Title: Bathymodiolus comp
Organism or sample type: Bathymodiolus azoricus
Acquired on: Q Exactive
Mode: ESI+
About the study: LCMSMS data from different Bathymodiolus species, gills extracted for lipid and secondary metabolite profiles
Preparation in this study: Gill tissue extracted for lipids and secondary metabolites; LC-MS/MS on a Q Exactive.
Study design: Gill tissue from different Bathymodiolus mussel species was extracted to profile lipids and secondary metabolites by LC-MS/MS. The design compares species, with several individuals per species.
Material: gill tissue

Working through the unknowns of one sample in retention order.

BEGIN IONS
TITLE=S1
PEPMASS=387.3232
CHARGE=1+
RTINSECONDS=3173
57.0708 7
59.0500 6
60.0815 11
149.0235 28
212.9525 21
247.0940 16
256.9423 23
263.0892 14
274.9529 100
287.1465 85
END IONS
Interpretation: Small ions: 60.0815 C3H10N+. No formula scored well. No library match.

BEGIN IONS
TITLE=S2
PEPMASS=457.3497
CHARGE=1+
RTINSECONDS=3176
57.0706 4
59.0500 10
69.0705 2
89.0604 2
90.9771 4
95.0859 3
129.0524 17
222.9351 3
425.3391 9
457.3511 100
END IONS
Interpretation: Small ions: 95.0859 C7H11+, 89.0604 C4H9O2+, 69.0705 C5H9+, 57.0706 C4H9+. No formula scored well. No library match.

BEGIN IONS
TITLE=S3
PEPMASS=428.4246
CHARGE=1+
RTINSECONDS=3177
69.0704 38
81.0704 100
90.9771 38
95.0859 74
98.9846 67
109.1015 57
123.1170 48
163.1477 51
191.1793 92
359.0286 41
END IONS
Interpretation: Tentative composition C30H54N+.
Peak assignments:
69.0704 C5H9+
81.0704 C6H9+
95.0859 C7H11+
109.1015 C8H13+
123.1170 C9H15+
163.1477 C12H19+
191.1793 C14H23+

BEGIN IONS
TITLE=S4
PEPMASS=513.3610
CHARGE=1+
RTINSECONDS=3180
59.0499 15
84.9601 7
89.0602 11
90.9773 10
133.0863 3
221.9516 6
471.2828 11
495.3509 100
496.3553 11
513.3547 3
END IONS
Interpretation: Mass differences fit H2O to 495.3509. Small ions: 89.0602 C4H9O2+, 59.0499 C3H7O+. Formula candidates: C29H53O5S+ (score 0.36, explains 49%). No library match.

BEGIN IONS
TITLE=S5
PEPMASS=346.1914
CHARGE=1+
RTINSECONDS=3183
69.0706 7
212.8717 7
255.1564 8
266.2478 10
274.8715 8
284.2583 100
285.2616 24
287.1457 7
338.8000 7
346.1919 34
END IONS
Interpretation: Small ions: 69.0706 C5H9+. No formula scored well. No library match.

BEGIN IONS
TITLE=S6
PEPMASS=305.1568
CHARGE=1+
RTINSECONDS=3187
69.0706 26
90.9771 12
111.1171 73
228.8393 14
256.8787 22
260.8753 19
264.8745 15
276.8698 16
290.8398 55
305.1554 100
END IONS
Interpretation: Small ions: 111.1171 C8H15+, 69.0706 C5H9+. No formula scored well. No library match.

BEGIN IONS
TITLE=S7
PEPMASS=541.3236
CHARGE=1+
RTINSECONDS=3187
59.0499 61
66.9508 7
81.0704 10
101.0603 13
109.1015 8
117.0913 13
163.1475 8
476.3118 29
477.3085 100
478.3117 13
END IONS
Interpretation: Mass differences fit CH2O2 + H2O to 477.3085. Small ions: 117.0913 C6H13O2+, 109.1015 C8H13+, 101.0603 C5H9O2+, 81.0704 C6H9+, 59.0499 C3H7O+. Formula candidates: C26H45N4O8+ (score 0.22, explains 92%). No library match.

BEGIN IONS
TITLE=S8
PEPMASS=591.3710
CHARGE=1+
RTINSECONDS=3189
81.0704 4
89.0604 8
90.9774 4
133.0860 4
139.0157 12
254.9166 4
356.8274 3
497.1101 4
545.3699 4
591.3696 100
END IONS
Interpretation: Small ions: 133.0860 C6H13O3+, 89.0604 C4H9O2+, 81.0704 C6H9+. Often a marker: 133.0860 (polyethylene glycol unit), 89.0604 (polyethylene glycol unit); isomers are possible. No formula scored well. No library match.
